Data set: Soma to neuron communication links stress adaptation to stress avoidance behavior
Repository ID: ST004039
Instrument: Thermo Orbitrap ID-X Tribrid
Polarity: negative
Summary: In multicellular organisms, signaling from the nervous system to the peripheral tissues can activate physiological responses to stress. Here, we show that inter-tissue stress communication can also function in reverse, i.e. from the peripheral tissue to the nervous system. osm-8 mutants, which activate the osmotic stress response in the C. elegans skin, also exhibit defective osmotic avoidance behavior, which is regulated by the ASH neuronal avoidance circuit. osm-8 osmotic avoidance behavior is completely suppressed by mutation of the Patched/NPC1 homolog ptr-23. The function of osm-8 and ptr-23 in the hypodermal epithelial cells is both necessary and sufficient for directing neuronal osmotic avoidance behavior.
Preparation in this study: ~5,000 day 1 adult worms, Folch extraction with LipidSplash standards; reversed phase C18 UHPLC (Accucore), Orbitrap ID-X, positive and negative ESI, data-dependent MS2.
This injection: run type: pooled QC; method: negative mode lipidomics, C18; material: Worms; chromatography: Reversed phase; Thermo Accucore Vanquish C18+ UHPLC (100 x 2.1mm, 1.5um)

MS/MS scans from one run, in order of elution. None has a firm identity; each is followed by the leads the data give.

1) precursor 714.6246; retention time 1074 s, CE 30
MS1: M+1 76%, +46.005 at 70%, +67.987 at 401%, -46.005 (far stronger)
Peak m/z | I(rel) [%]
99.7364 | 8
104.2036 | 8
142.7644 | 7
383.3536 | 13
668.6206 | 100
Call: The ion is C42H84NO7-. Class: Sphingolipids.
Peaks: 668.6206 C41H82NO5- loss of CH2O2; 383.3536 C24H47O3-

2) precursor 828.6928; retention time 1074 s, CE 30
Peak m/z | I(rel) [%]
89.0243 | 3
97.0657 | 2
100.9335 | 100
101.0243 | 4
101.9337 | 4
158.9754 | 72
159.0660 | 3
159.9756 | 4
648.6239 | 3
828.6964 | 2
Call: Best ion formula, uncertain: C48H94NO9-. Much of the strong signal is not assigned to this ion. The spectrum may be mixed.

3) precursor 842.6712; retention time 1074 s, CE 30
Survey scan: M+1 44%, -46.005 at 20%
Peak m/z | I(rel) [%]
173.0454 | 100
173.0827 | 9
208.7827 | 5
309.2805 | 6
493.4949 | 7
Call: Best ion formula, uncertain: C48H92NO10-.
Peaks: 309.2805 C20H37O2-; 173.0827 C8H13O4-; 173.0454 C7H9O5-

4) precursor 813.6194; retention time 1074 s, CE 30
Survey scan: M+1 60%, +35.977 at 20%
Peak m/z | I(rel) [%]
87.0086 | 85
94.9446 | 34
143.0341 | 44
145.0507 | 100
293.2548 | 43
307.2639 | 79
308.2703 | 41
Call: Best ion formula, uncertain: C46H87NO8P-.

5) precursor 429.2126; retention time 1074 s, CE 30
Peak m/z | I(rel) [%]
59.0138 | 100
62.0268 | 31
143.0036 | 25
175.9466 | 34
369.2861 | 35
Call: Best ion formula, uncertain: C21H33O9-. This scan alone may not settle the call. Much of the strong signal is not assigned to this ion. The spectrum may be mixed.

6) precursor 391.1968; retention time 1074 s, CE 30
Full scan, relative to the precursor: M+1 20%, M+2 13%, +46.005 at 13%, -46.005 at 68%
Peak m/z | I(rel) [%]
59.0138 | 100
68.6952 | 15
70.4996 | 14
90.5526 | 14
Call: Best ion formula, uncertain: C18H31O9-. This scan alone may not settle the call.
Peaks: 59.0138 C2H3O2-

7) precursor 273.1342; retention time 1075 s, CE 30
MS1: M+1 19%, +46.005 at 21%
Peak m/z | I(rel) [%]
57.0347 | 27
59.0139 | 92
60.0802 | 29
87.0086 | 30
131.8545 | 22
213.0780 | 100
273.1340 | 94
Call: The ion is C13H21O6-.

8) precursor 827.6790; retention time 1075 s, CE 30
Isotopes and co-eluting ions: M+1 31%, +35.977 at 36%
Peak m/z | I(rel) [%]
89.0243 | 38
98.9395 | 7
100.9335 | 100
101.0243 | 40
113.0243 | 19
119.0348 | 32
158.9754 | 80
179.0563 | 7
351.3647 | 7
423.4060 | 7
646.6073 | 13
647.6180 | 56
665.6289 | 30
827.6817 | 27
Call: Best ion formula, uncertain: C48H92NO9-. The selected precursor is its M+1 isotope peak.

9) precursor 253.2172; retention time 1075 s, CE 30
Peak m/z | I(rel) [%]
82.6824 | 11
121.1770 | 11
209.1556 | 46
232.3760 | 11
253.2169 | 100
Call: Ion C16H29O2-, likely [M-H]- of C16H30O2; structure open. This scan alone may not settle the call. The spectrum may be mixed.
Peaks: 253.2169 precursor; 209.1556 C13H21O2- loss of C3H8

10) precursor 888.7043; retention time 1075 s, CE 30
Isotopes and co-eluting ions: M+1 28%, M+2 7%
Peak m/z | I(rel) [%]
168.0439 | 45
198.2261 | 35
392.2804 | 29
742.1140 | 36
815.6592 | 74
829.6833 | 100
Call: Best ion formula, uncertain: C50H96NO11-. The selected precursor is its M+2 isotope peak.

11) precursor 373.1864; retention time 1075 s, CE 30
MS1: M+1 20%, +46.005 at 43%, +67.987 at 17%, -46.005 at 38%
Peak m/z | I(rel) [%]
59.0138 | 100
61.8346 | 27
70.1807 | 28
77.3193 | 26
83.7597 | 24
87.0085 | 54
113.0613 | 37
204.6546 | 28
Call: The ion is C18H29O8-.
Peaks: 113.0613 C6H9O2-; 87.0085 C3H3O3-; 59.0138 C2H3O2-

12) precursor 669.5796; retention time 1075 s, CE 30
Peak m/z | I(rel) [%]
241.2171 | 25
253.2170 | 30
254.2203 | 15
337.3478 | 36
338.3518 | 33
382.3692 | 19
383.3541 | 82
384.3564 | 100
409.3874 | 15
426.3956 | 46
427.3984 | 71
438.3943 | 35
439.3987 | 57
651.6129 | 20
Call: No confident match or formula. The spectrum may be mixed.

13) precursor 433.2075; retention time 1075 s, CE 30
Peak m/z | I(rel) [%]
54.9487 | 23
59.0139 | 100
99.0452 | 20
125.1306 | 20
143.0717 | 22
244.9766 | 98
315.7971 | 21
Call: Best ion formula, uncertain: C20H33O10-. This scan alone may not settle the call. Much of the strong signal is not assigned to this ion. The spectrum may be mixed.

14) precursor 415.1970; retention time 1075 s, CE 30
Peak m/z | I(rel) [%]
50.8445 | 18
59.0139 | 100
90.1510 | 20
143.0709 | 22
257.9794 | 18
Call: Best ion formula, uncertain: C20H31O9-. The spectrum may be mixed.
Peaks: 143.0709 C7H11O3-; 59.0139 C2H3O2-

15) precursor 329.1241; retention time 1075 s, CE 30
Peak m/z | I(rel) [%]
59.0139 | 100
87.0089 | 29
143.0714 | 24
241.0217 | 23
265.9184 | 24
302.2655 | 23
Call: Best ion formula, uncertain: C15H21O8-. This scan alone may not settle the call. The spectrum may be mixed.
Peaks: 143.0714 C7H11O3-; 87.0089 C3H3O3-; 59.0139 C2H3O2-
